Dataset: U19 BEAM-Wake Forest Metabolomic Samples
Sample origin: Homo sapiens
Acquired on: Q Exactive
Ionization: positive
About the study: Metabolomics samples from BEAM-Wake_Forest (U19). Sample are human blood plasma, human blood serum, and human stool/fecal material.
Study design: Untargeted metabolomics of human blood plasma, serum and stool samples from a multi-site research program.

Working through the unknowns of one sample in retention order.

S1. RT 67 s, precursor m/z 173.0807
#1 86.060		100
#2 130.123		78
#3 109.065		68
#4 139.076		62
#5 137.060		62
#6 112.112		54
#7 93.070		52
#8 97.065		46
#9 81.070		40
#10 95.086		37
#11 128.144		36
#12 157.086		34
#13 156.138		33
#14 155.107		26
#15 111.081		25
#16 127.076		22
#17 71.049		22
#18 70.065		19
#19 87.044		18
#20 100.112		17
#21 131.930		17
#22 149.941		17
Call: Mass differences fit 2 H2O to 137.060, CH2O2 to 127.076, CH2O2 + H2O to 109.065. By mass alone: 157.086 C8H13O3+, 139.076 C8H11O2+, 127.076 C7H11O2+, 111.081 C7H11O+, 109.065 C7H9O+, 97.065 C6H9O+, 95.086 C7H11+, 93.070 C7H9+, 87.044 C4H7O2+, 81.070 C6H9+, 71.049 C4H7O+, 70.065 C4H8N+. Possible markers: 70.065 (proline immonium).

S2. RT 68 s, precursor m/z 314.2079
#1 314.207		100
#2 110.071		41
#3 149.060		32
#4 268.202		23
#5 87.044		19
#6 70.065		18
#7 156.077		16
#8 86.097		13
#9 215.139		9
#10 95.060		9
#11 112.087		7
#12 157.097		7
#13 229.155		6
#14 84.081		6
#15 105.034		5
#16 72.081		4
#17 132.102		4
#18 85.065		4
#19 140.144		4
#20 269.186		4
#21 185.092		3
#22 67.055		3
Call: C15H28N3O4+; most likely C15H27N3O4 as [M+H]+. No structure assigned.
Peaks: m/z 67.055 C5H7+ | m/z 70.065 C4H8N+ | m/z 72.081 C4H10N+ | m/z 84.081 C5H10N+ | m/z 85.065 C5H9O+ | m/z 86.097 C5H12N+ | m/z 87.044 C4H7O2+ | m/z 95.060 C5H7N2+ | m/z 105.034 C7H5O+ | m/z 110.071 C5H8N3+ | m/z 112.087 C5H10N3+ | m/z 132.102 C6H14NO2+ (loss of C9H14N2O2) | m/z 140.144 C9H18N+ (loss of C6H10N2O4) | m/z 149.060 C9H9O2+ (loss of C6H19N3O2) | m/z 156.077 C6H10N3O2+ (loss of C9H18O2) | m/z 157.097 C7H13N2O2+ (loss of C8H15NO2) | m/z 185.092 C8H13N2O3+ (loss of C7H15NO) | m/z 215.139 C10H19N2O3+ (loss of C5H9NO) | m/z 229.155 C11H21N2O3+ (loss of C4H7NO) | m/z 268.202 C14H26N3O2+ (loss of CH2O2) | m/z 269.186 C14H25N2O3+ (loss of CH3NO) | m/z 314.207 precursor

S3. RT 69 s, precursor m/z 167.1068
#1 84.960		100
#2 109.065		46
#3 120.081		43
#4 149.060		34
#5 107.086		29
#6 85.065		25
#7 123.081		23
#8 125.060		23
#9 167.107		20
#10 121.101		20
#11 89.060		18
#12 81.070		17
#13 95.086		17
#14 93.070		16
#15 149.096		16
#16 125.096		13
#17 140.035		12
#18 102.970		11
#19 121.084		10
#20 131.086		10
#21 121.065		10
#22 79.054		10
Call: Mass differences fit C3H6 to 125.060, CH2O2 to 121.101, C2H4O2 to 107.086, C6H6 to 89.060. By mass alone: 149.096 C10H13O+, 125.096 C8H13O+, 125.060 C7H9O2+, 123.081 C8H11O+, 121.101 C9H13+, 121.065 C8H9O+, 120.081 C8H10N+, 109.065 C7H9O+, 107.086 C8H11+, 95.086 C7H11+, 93.070 C7H9+, 89.060 C4H9O2+, 85.065 C5H9O+, 81.070 C6H9+, 79.054 C6H7+. Possible markers: 120.081 (phenylalanine immonium), 89.060 (polyethylene glycol unit).

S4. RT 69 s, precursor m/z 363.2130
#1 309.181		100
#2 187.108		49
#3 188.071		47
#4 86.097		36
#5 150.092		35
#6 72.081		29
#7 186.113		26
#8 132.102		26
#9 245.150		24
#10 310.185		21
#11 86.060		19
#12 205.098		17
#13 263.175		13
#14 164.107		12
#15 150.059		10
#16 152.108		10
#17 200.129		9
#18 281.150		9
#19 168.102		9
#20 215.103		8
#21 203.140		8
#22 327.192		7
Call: C16H31N2O7+; most likely C16H30N2O7 as [M+H]+. No structure assigned.
Peaks: m/z 72.081 C4H10N+ | m/z 86.060 C4H8NO+ | m/z 86.097 C5H12N+ | m/z 132.102 C6H14NO2+ | m/z 150.092 C9H12NO+ | m/z 152.108 C9H14NO+ | m/z 164.107 C10H14NO+ (loss of C6H17NO6) | m/z 168.102 C9H14NO2+ (loss of C7H17NO5) | m/z 186.113 C9H16NO3+ (loss of C7H15NO4) | m/z 187.108 C8H15N2O3+ (loss of C8H16O4) | m/z 188.071 C11H10NO2+ (loss of C5H21NO5) | m/z 200.129 C10H18NO3+ (loss of C6H13NO4) | m/z 203.140 C9H19N2O3+ (loss of C7H12O4) | m/z 215.103 C9H15N2O4+ (loss of C7H16O3) | m/z 245.150 C11H21N2O4+ (loss of C5H10O3) | m/z 263.175 C15H23N2O2+ (loss of CH8O5) | m/z 281.150 C14H21N2O4+ (loss of C2H10O3) | m/z 309.181 C16H25N2O4+ (loss of 3 H2O) | m/z 327.192 C16H27N2O5+ (loss of 2 H2O)

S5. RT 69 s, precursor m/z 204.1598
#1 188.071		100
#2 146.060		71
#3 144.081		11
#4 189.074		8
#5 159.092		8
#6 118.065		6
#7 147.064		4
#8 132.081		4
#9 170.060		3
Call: Unknown.

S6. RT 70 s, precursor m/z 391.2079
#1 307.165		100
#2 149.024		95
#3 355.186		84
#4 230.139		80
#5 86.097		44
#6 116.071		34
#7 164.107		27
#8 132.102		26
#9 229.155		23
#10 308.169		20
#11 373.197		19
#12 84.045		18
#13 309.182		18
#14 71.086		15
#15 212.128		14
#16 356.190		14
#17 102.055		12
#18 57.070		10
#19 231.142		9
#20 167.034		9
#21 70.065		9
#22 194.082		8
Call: C17H31N2O8+; most likely C17H30N2O8 as [M+H]+. No structure assigned. A better scan would help confirm this.
Peaks: m/z 57.070 C4H9+ | m/z 70.065 C4H8N+ | m/z 71.086 C5H11+ | m/z 84.045 C4H6NO+ | m/z 86.097 C5H12N+ | m/z 102.055 C4H8NO2+ | m/z 116.071 C5H10NO2+ | m/z 132.102 C6H14NO2+ | m/z 149.024 C8H5O3+ | m/z 164.107 C10H14NO+ | m/z 167.034 C8H7O4+ | m/z 194.082 C10H12NO3+ (loss of C7H19NO5) | m/z 212.128 C11H18NO3+ (loss of C6H13NO5) | m/z 229.155 C11H21N2O3+ (loss of C6H10O5) | m/z 230.139 C11H20NO4+ (loss of C6H11NO4) | m/z 307.165 C16H23N2O4+ (loss of CH8O4) | m/z 309.182 C16H25N2O4+ (loss of CH6O4) | m/z 355.186 C17H27N2O6+ (loss of 2 H2O) | m/z 373.197 C17H29N2O7+ (loss of H2O)

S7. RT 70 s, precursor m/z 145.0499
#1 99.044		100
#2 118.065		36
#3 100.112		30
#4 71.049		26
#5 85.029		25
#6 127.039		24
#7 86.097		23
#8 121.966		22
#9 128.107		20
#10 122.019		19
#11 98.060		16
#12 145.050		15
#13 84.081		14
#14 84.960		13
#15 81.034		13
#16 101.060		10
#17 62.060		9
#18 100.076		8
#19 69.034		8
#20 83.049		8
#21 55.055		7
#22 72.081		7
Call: Mass differences fit H2O to 127.039, CH2O2 to 99.044, C2H4O2 to 85.029, C2H2O3 to 71.049. By mass alone: 127.039 C6H7O3+, 101.060 C5H9O2+, 99.044 C5H7O2+, 85.029 C4H5O2+, 83.049 C5H7O+, 81.034 C5H5O+, 71.049 C4H7O+, 69.034 C4H5O+, 55.055 C4H7+.

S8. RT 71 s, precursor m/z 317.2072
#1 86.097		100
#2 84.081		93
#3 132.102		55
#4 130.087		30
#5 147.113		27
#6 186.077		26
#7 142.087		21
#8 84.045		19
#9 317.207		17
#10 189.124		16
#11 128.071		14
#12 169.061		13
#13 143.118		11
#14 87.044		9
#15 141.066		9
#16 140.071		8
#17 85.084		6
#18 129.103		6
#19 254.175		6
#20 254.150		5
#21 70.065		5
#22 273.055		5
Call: C15H29N2O5+; most likely C15H28N2O5 as [M+H]+. No structure assigned.
Peaks: m/z 70.065 C4H8N+ | m/z 84.045 C4H6NO+ | m/z 84.081 C5H10N+ | m/z 86.097 C5H12N+ | m/z 87.044 C4H7O2+ | m/z 128.071 C6H10NO2+ (loss of C9H19NO3) | m/z 129.103 C6H13N2O+ (loss of C9H16O4) | m/z 130.087 C6H12NO2+ (loss of C9H17NO3) | m/z 132.102 C6H14NO2+ (loss of C9H15NO3) | m/z 140.071 C7H10NO2+ (loss of C8H19NO3) | m/z 141.066 C6H9N2O2+ (loss of C9H20O3) | m/z 142.087 C7H12NO2+ (loss of C8H17NO3) | m/z 143.118 C7H15N2O+ (loss of C8H14O4) | m/z 147.113 C6H15N2O2+ (loss of C9H14O3) | m/z 169.061 C7H9N2O3+ (loss of C8H20O2) | m/z 186.077 C8H12NO4+ (loss of C7H17NO) | m/z 189.124 C8H17N2O3+ (loss of C7H12O2) | m/z 254.175 C14H24NO3+ (loss of CH5NO2) | m/z 317.207 precursor
Ranked candidates for C15H28N2O5 [M+H]+: 9-[[(5S)-5-amino-5-carboxypentyl]amino]-9-oxononanoic acid, NC(CCCCNC(=O)CCCCCCCC(=O)O)C(=O)O: 0.13 | 9-[[(1S)-5-amino-1-carboxypentyl]amino]-9-oxononanoic acid, NCCCCC(NC(=O)CCCCCCCC(=O)O)C(=O)O (in silico): 0.04 | not listed: 0.83

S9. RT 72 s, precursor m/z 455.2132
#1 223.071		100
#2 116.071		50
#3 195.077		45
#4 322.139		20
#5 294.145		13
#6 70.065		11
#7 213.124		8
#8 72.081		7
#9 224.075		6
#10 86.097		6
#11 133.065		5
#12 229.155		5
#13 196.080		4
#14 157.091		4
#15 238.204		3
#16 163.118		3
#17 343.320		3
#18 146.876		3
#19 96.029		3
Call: By mass alone: 116.071 C5H10NO2+, 86.097 C5H12N+, 72.081 C4H10N+, 70.065 C4H8N+. Tentative formulas, best first: C20H31N4O8+ 0.16.

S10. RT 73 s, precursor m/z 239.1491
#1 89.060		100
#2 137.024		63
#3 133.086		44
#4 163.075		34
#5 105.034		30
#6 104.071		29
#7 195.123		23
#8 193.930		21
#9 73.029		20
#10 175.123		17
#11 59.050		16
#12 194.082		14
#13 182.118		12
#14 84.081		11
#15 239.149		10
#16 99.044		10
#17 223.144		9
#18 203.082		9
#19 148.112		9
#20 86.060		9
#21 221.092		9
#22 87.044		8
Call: By mass alone: 133.086 C6H13O3+, 104.071 C4H10NO2+, 89.060 C4H9O2+, 86.060 C4H8NO+, 84.081 C5H10N+, 59.050 C3H7O+. Possible markers: 133.086 (polyethylene glycol unit), 89.060 (polyethylene glycol unit).

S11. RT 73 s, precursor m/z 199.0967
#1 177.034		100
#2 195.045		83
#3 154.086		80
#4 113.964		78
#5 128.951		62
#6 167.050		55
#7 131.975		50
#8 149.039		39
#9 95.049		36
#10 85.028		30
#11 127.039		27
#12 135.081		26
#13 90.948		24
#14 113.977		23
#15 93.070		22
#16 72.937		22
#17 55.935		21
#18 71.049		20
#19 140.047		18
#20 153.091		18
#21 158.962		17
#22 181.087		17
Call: Mass differences fit H2O to 181.087, CH2O2 to 153.091, CH2O2 + H2O to 135.081. By mass alone: 154.086 C8H12NO2+, 153.091 C9H13O2+, 135.081 C9H11O+, 127.039 C6H7O3+, 95.049 C6H7O+, 93.070 C7H9+, 85.028 C4H5O2+, 71.049 C4H7O+.

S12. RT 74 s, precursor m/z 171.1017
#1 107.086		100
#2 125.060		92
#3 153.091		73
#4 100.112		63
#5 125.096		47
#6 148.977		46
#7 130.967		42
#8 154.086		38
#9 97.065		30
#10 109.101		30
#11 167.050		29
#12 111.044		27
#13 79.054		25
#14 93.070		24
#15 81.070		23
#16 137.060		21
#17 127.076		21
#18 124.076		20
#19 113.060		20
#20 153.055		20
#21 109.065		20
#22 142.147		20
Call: Mass differences fit H2O to 153.091, CH2O2 to 125.096, C2H6O to 125.060, CH2O2 + H2O to 107.086. By mass alone: 153.091 C9H13O2+, 127.076 C7H11O2+, 125.096 C8H13O+, 125.060 C7H9O2+, 124.076 C7H10NO+, 113.060 C6H9O2+, 111.044 C6H7O2+, 109.101 C8H13+, 109.065 C7H9O+, 107.086 C8H11+, 97.065 C6H9O+, 93.070 C7H9+, 81.070 C6H9+, 79.054 C6H7+.

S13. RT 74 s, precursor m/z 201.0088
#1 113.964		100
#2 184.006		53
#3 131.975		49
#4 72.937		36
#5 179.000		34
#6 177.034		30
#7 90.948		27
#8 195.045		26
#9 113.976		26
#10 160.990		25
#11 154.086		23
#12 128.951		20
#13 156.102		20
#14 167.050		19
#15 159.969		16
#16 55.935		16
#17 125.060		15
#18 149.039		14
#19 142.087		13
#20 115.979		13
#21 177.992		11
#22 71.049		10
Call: Reads as iron adduct ion (FeC7H10N2Na+).

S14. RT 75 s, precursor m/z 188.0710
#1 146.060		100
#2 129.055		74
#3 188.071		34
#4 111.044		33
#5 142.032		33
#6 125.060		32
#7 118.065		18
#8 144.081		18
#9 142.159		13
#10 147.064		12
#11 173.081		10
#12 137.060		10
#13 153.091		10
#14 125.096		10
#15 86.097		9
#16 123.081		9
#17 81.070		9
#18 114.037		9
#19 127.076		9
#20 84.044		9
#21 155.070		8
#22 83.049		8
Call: Ion formula probably C11H10NO2+. Possibly formed in the source.

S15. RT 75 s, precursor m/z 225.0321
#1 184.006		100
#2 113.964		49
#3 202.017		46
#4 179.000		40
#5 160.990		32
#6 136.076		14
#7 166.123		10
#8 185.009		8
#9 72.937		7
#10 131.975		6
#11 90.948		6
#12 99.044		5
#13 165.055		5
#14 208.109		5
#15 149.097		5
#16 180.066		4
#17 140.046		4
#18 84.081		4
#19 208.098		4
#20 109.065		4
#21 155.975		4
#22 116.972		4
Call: Reads as iron adduct ion (FeC8H13N2O2+).

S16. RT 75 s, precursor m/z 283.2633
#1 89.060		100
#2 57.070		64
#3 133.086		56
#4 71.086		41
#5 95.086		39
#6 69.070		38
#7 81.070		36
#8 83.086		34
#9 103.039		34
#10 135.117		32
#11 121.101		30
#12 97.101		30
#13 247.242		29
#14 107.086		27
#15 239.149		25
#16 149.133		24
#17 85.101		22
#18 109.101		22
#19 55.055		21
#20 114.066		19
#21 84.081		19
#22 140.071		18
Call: Mass differences fit 2 H2O to 247.242. By mass alone: 109.101 C8H13+, 97.101 C7H13+, 95.086 C7H11+, 89.060 C4H9O2+, 85.101 C6H13+, 83.086 C6H11+, 81.070 C6H9+, 71.086 C5H11+, 69.070 C5H9+, 57.070 C4H9+, 55.055 C4H7+. Possible markers: 89.060 (polyethylene glycol unit).

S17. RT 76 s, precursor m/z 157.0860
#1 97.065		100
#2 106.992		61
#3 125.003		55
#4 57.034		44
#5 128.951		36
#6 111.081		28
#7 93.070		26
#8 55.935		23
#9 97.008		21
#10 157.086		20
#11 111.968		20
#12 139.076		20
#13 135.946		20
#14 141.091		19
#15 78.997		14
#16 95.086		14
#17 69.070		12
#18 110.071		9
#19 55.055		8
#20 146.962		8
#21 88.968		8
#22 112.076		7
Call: C8H13O3+; most likely C8H12O3 as [M+H]+. No structure assigned.

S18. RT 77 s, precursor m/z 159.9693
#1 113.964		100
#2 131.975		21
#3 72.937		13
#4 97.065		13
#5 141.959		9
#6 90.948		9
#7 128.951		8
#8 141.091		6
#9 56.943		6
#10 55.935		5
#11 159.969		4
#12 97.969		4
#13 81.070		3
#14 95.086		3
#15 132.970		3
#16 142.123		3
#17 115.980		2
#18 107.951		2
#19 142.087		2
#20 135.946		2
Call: Likely inorganic or metal-containing ion.

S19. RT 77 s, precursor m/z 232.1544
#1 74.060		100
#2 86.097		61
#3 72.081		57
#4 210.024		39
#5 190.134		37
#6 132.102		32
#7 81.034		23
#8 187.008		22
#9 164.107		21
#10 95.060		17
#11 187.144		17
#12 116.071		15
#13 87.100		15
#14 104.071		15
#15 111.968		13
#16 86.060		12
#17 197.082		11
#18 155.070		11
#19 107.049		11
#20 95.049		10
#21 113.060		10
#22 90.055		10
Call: The ion is C11H22NO4+. A better scan would help confirm this.
Peaks: m/z 72.081 C4H10N+ (loss of C7H12O4) | m/z 74.060 C3H8NO+ (loss of C8H14O3) | m/z 81.034 C5H5O+ (loss of C6H17NO3) | m/z 86.060 C4H8NO+ (loss of C7H14O3) | m/z 86.097 C5H12N+ (loss of C6H10O4) | m/z 90.055 C3H8NO2+ (loss of C8H14O2) | m/z 95.049 C6H7O+ (loss of C5H15NO3) | m/z 104.071 C4H10NO2+ (loss of C7H12O2) | m/z 107.049 C7H7O+ (loss of C4H15NO3) | m/z 113.060 C6H9O2+ (loss of C5H13NO2) | m/z 116.071 C5H10NO2+ (loss of C6H12O2) | m/z 132.102 C6H14NO2+ (loss of C5H8O2) | m/z 155.070 C8H11O3+ (loss of C3H11NO) | m/z 164.107 C10H14NO+ (loss of CH8O3)

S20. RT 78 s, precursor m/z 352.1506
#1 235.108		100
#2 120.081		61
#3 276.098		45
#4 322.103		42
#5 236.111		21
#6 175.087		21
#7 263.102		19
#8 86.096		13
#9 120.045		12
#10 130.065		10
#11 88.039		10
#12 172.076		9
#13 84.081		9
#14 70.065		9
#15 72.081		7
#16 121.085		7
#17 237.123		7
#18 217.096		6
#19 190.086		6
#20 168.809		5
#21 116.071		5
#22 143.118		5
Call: Tentatively Asp-Phe-Ala, CC(NC(=O)C(Cc1ccccc1)NC(=O)C(N)CC(=O)O)C(=O)O or a related isomer (C16H21N3O6, [M+H]+). Likely class: Polypeptides.
Peaks: m/z 70.065 C4H8N+ | m/z 72.081 C4H10N+ | m/z 84.081 C5H10N+ | m/z 86.096 C5H12N+ | m/z 88.039 C3H6NO2+ | m/z 116.071 C5H10NO2+ | m/z 120.045 C7H6NO+ | m/z 120.081 C8H10N+ | m/z 130.065 C9H8N+ | m/z 143.118 C7H15N2O+ | m/z 172.076 C11H10NO+ (loss of C5H12N2O5) | m/z 175.087 C10H11N2O+ (loss of C6H11NO5) | m/z 190.086 C11H12NO2+ (loss of C5H10N2O4) | m/z 235.108 C12H15N2O3+ (loss of C4H7NO3) | m/z 237.123 C12H17N2O3+ (loss of C4H5NO3) | m/z 263.102 C13H15N2O4+ (loss of C3H7NO2) | m/z 276.098 C13H14N3O4+ (loss of C3H8O2) | m/z 322.103 C14H16N3O6+ (loss of C2H6)
Ranked candidates for C16H21N3O6 [M+H]+: Asp-Phe-Ala, CC(NC(=O)C(Cc1ccccc1)NC(=O)C(N)CC(=O)O)C(=O)O: 0.63 | not listed: 0.37

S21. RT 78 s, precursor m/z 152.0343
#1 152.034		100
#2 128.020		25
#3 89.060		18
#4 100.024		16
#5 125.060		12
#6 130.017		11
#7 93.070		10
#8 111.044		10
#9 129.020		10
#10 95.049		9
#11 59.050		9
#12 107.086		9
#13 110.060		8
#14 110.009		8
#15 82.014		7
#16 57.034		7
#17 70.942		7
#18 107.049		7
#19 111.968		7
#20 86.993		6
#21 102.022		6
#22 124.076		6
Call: By mass alone: 89.060 C4H9O2+, 57.034 C3H5O+. Possible markers: 89.060 (polyethylene glycol unit).

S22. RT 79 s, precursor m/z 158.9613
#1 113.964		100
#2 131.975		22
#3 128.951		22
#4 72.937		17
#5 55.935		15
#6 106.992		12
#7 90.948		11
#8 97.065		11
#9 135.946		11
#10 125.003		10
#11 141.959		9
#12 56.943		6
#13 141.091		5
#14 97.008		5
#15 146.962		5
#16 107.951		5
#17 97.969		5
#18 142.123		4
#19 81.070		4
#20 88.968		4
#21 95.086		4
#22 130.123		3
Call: Likely inorganic or metal-containing ion.
